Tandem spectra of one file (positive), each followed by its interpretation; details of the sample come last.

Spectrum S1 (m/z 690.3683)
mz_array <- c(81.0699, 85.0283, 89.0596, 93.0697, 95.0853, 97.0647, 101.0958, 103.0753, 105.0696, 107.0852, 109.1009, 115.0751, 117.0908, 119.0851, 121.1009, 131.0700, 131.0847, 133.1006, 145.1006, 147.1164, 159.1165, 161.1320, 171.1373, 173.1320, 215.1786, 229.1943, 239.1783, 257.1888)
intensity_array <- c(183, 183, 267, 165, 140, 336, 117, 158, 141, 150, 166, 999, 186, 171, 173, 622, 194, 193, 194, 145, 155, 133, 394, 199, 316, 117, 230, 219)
ion <- c("C6H9+", "C4H5O2+", "C4H9O2+", "C7H9+", "C7H11+", "C6H9O+", "C6H13O+", "C5H11O2+", "C8H9+", "C8H11+", "C8H13+", "C6H11O2+", "C6H13O2+", "C9H11+", NA, "C6H11O3+", "C10H11+", NA, NA, "C11H15+", NA, "C12H17+", "C10H19O2+", "C13H17+", "C16H23+", "C17H25+", "C18H23+", "C18H25O+")
ID: Tentative composition C33H56NO14+. Eluted at 9.3 min.

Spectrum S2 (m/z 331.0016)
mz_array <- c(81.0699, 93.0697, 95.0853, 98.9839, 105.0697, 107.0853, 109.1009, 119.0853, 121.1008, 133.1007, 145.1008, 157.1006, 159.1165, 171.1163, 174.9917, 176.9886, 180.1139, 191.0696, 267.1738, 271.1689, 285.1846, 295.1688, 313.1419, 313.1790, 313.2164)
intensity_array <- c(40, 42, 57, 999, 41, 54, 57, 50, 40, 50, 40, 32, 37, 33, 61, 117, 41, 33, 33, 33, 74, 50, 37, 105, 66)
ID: By mass alone: 109.1009 C8H13+, 107.0853 C8H11+, 95.0853 C7H11+. Eluted at 9.3 min.

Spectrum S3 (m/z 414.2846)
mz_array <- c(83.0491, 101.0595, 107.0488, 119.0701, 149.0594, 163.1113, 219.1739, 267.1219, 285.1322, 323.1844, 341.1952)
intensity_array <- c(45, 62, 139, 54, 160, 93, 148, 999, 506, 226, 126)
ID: Composition C22H40NO6+; not identified further. Some main peaks are unassigned, so the spectrum may be mixed. Eluted at 9.3 min.
